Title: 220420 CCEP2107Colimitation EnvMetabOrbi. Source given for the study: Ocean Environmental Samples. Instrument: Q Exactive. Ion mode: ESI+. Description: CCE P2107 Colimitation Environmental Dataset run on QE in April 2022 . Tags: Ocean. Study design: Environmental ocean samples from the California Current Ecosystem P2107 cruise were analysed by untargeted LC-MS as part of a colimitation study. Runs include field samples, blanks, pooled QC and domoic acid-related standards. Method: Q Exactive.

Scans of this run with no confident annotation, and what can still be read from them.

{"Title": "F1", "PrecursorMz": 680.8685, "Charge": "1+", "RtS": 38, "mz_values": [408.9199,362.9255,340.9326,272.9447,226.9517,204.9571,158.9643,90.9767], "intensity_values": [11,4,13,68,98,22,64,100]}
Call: Reads as inorganic or metal-containing ion.

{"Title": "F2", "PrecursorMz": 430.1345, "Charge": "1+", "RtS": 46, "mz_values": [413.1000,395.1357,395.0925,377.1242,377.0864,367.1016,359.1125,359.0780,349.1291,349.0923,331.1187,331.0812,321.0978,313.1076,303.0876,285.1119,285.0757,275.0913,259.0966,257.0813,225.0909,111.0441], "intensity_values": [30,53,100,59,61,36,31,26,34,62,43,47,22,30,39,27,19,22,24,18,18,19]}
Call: Likely formula C18H20O11 ([M+NH4]+, ion C18H24NO11+).
Annotated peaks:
- 377.0864 C18H17O9+
- 349.0923 C17H17O8+
- 331.0812 C17H15O7+
- 321.0978 C16H17O7+
- 285.1119 C17H17O4+
- 285.0757 C16H13O5+
- 275.0913 C15H15O5+
- 259.0966 C15H15O4+
- 257.0813 C15H13O4+
- 225.0909 C15H13O2+
- 111.0441 C6H7O2+

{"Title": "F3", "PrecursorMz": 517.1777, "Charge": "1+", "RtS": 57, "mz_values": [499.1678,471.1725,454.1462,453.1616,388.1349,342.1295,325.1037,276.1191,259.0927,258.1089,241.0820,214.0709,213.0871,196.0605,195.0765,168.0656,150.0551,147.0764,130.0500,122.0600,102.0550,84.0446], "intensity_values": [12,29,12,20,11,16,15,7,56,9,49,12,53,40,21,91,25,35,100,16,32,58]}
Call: Tentative composition C20H29N4O12+.
Annotated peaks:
- 499.1678 C20H27N4O11+
- 471.1725 C19H27N4O10+
- 454.1462 C19H24N3O10+
- 453.1616 C19H25N4O9+
- 388.1349 C15H22N3O9+
- 342.1295 C14H20N3O7+
- 325.1037 C14H17N2O7+
- 276.1191 C10H18N3O6+
- 259.0927 C10H15N2O6+
- 258.1089 C10H16N3O5+
- 241.0820 C10H13N2O5+
- 214.0709 C9H12NO5+
- 213.0871 C9H13N2O4+
- 196.0605 C9H10NO4+
- 195.0765 C9H11N2O3+
- 168.0656 C8H10NO3+
- 150.0551 C8H8NO2+
- 147.0764 C5H11N2O3+
- 130.0500 C5H8NO3+
- 122.0600 C7H8NO+
- 102.0550 C4H8NO2+
- 84.0446 C4H6NO+

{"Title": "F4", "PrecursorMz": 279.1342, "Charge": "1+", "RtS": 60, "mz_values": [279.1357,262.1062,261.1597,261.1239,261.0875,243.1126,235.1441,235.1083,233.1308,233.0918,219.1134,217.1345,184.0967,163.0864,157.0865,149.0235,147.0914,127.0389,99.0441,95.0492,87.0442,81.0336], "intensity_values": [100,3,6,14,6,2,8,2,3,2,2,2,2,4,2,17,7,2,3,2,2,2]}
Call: Tentative composition C14H19N2O4+. A better scan would help confirm this.
Annotated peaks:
- 279.1357 precursor
- 261.1239 C14H17N2O3+
- 243.1126 C14H15N2O2+
- 235.1441 C13H19N2O2+
- 235.1083 C12H15N2O3+
- 233.0918 C12H13N2O3+
- 219.1134 C12H15N2O2+
- 217.1345 C13H17N2O+
- 184.0967 C9H14NO3+
- 163.0864 C9H11N2O+
- 157.0865 C8H13O3+
- 149.0235 C8H5O3+
- 147.0914 C9H11N2+
- 127.0389 C6H7O3+
- 99.0441 C5H7O2+
- 95.0492 C6H7O+
- 87.0442 C4H7O2+
- 81.0336 C5H5O+

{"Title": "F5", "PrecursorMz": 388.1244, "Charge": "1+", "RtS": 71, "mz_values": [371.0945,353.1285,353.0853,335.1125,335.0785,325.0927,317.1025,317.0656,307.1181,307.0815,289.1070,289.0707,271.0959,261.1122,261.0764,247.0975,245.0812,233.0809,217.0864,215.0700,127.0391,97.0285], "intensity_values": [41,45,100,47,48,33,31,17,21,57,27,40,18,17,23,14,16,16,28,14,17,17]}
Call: The ion is C16H22NO10+.
Annotated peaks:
- 325.0927 C15H17O8+
- 317.0656 C16H13O7+
- 307.0815 C15H15O7+
- 289.0707 C15H13O6+
- 261.1122 C15H17O4+
- 261.0764 C14H13O5+
- 247.0975 C14H15O4+
- 245.0812 C14H13O4+
- 233.0809 C13H13O4+
- 217.0864 C13H13O3+
- 215.0700 C13H11O3+
- 127.0391 C6H7O3+
- 97.0285 C5H5O2+

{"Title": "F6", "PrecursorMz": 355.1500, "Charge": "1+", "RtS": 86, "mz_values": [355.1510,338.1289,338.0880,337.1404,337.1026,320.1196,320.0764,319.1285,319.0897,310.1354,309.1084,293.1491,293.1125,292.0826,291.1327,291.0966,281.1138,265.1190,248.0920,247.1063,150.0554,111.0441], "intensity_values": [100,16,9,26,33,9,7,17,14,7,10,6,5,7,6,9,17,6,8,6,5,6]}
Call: Tentative composition C16H23N2O7+.
Annotated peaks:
- 355.1510 precursor
- 337.1404 C16H21N2O6+
- 319.1285 C16H19N2O5+
- 309.1084 C14H17N2O6+
- 293.1491 C15H21N2O4+
- 292.0826 C14H14NO6+
- 281.1138 C13H17N2O5+
- 265.1190 C13H17N2O4+
- 248.0920 C13H14NO4+
- 150.0554 C8H8NO2+
- 111.0441 C6H7O2+

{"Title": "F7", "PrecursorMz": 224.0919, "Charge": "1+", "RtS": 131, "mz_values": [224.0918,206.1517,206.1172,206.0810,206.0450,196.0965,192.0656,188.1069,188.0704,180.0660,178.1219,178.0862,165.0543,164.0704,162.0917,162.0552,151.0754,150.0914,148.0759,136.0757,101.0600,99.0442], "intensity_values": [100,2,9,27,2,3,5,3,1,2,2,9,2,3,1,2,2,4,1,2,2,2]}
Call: Likely formula C11H13NO4 ([M+H]+, ion C11H14NO4+).
Annotated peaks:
- 224.0918 precursor
- 206.0810 C11H12NO3+
- 196.0965 C10H14NO3+
- 192.0656 C10H10NO3+
- 188.0704 C11H10NO2+
- 180.0660 C9H10NO3+
- 178.0862 C10H12NO2+
- 165.0543 C9H9O3+
- 164.0704 C9H10NO2+
- 162.0917 C10H12NO+
- 162.0552 C9H8NO2+
- 151.0754 C9H11O2+
- 150.0914 C9H12NO+
- 148.0759 C9H10NO+
- 136.0757 C8H10NO+
- 101.0600 C5H9O2+
- 99.0442 C5H7O2+

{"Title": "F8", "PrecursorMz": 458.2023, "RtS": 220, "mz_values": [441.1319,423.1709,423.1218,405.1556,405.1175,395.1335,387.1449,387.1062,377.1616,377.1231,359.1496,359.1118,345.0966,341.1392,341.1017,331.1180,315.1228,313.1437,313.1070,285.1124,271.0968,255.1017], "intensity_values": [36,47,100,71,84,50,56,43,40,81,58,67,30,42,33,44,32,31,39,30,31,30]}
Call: Likely formula C21H28O10 ([M+NH4]+, ion C21H32NO10+).
Annotated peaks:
- 405.1556 C21H25O8+
- 395.1335 C19H23O9+
- 387.1449 C21H23O7+
- 377.1231 C19H21O8+
- 359.1496 C20H23O6+
- 345.0966 C18H17O7+
- 341.1392 C20H21O5+
- 341.1017 C19H17O6+
- 331.1180 C18H19O6+
- 315.1228 C18H19O5+
- 313.1437 C19H21O4+
- 313.1070 C18H17O5+

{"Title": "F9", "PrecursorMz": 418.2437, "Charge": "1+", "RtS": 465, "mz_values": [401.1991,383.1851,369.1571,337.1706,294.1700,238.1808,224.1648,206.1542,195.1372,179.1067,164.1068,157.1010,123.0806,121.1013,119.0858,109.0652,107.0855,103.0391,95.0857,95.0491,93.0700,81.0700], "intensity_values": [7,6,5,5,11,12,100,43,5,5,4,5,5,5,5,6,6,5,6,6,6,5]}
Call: Tentative composition C20H36NO8+. This ion alone may not settle the call.
Annotated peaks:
- 238.1808 C14H24NO2+
- 224.1648 C13H22NO2+
- 206.1542 C13H20NO+
- 195.1372 C12H19O2+
- 179.1067 C11H15O2+
- 164.1068 C10H14NO+
- 157.1010 C12H13+
- 123.0806 C8H11O+
- 119.0858 C9H11+
- 109.0652 C7H9O+
- 107.0855 C8H11+
- 103.0391 C4H7O3+
- 95.0857 C7H11+
- 95.0491 C6H7O+
- 93.0700 C7H9+
- 81.0700 C6H9+

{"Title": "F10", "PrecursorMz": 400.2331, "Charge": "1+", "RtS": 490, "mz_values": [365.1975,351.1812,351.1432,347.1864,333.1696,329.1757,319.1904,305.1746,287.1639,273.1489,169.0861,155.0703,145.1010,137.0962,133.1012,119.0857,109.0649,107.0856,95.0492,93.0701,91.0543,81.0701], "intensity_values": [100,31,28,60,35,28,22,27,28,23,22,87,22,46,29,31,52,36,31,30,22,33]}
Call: Likely formula C20H30O7 ([M+NH4]+, ion C20H34NO7+).
Annotated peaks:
- 351.1812 C19H27O6+
- 347.1864 C20H27O5+
- 333.1696 C19H25O5+
- 329.1757 C20H25O4+
- 319.1904 C19H27O4+
- 305.1746 C18H25O4+
- 287.1639 C18H23O3+
- 273.1489 C17H21O3+
- 169.0861 C9H13O3+
- 155.0703 C8H11O3+
- 137.0962 C9H13O+
- 119.0857 C9H11+
- 109.0649 C7H9O+
- 107.0856 C8H11+
- 95.0492 C6H7O+
- 93.0701 C7H9+
- 91.0543 C7H7+
- 81.0701 C6H9+

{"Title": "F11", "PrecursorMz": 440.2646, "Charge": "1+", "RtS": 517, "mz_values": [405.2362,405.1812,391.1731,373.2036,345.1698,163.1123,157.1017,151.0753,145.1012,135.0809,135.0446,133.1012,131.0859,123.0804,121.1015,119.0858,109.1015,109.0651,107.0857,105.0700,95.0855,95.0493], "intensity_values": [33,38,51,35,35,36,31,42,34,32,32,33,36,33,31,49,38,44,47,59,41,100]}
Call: Tentative composition C23H38NO7+.
Annotated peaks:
- 345.1698 C20H25O5+
- 163.1123 C11H15O+
- 157.1017 C12H13+
- 151.0753 C9H11O2+
- 135.0446 C8H7O2+
- 131.0859 C10H11+
- 123.0804 C8H11O+
- 119.0858 C9H11+
- 109.1015 C8H13+
- 109.0651 C7H9O+
- 107.0857 C8H11+
- 105.0700 C8H9+
- 95.0855 C7H11+
- 95.0493 C6H7O+

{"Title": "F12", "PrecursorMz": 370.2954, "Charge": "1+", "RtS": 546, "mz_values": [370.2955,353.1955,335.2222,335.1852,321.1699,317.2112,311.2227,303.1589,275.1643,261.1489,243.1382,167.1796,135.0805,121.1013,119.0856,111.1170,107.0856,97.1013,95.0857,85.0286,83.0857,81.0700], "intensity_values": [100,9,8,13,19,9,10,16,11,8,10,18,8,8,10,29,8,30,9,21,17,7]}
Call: Tentative composition C21H40NO4+.
Annotated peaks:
- 370.2955 precursor
- 311.2227 C18H31O4+
- 167.1796 C12H23+
- 119.0856 C9H11+
- 111.1170 C8H15+
- 107.0856 C8H11+
- 97.1013 C7H13+
- 95.0857 C7H11+
- 85.0286 C4H5O2+
- 83.0857 C6H11+
- 81.0700 C6H9+

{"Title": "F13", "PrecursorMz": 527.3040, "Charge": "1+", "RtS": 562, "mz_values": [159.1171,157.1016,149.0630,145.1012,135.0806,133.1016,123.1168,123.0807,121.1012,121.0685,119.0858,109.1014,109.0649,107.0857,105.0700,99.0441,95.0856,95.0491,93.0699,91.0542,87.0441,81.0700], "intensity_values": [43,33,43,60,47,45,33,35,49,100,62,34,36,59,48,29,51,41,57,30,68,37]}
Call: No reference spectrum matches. Tentative formulas, best first: C28H47O7S+, score 0.85. If right, neutral C28H46O7S, [M+H]+. If C28H47O7S+: assigned ions: 159.1171 C12H15+, 157.1016 C12H13+, 149.0630 C6H13O2S+, 123.1168 C9H15+, 123.0807 C8H11O+, 121.0685 C5H13OS+, 119.0858 C9H11+, 109.1014 C8H13+, 109.0649 C7H9O+, 107.0857 C8H11+, 105.0700 C8H9+, 99.0441 C5H7O2+, 95.0856 C7H11+, 95.0491 C6H7O+, 93.0699 C7H9+, 91.0542 C7H7+, 87.0441 C4H7O2+, 81.0700 C6H9+.

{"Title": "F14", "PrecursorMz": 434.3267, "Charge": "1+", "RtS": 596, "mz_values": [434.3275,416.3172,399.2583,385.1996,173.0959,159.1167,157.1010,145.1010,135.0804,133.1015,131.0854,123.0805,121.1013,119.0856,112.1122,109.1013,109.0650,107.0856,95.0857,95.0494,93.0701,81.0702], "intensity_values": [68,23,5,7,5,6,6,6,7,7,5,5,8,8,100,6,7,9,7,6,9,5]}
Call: The ion is C26H44NO4+. A better scan would help confirm this.
Annotated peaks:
- 434.3275 precursor
- 416.3172 C26H42NO3+
- 173.0959 C12H13O+
- 159.1167 C12H15+
- 157.1010 C12H13+
- 131.0854 C10H11+
- 123.0805 C8H11O+
- 119.0856 C9H11+
- 112.1122 C7H14N+
- 109.1013 C8H13+
- 109.0650 C7H9O+
- 107.0856 C8H11+
- 95.0857 C7H11+
- 95.0494 C6H7O+
- 93.0701 C7H9+
- 81.0702 C6H9+

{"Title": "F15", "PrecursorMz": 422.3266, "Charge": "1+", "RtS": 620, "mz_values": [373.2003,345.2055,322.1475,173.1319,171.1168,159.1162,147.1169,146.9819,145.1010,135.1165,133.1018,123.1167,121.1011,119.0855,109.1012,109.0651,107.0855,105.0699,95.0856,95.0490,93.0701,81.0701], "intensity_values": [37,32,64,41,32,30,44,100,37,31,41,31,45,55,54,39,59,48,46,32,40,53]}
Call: Tentative composition C25H44NO4+.
Annotated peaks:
- 173.1319 C13H17+
- 171.1168 C13H15+
- 159.1162 C12H15+
- 147.1169 C11H15+
- 135.1165 C10H15+
- 123.1167 C9H15+
- 119.0855 C9H11+
- 109.1012 C8H13+
- 109.0651 C7H9O+
- 107.0855 C8H11+
- 105.0699 C8H9+
- 95.0856 C7H11+
- 95.0490 C6H7O+
- 93.0701 C7H9+
- 81.0701 C6H9+

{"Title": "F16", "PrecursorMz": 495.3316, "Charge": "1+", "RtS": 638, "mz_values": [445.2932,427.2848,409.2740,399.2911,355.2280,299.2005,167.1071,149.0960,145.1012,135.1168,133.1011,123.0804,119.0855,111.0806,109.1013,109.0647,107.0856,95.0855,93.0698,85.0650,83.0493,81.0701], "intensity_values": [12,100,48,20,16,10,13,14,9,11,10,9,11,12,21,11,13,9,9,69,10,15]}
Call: Likely formula C28H46O7 ([M+H]+, ion C28H47O7+).
Annotated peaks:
- 427.2848 C27H39O4+
- 409.2740 C27H37O3+
- 167.1071 C10H15O2+
- 149.0960 C10H13O+
- 135.1168 C10H15+
- 123.0804 C8H11O+
- 119.0855 C9H11+
- 111.0806 C7H11O+
- 109.1013 C8H13+
- 109.0647 C7H9O+
- 107.0856 C8H11+
- 95.0855 C7H11+
- 93.0698 C7H9+
- 85.0650 C5H9O+
- 83.0493 C5H7O+
- 81.0701 C6H9+
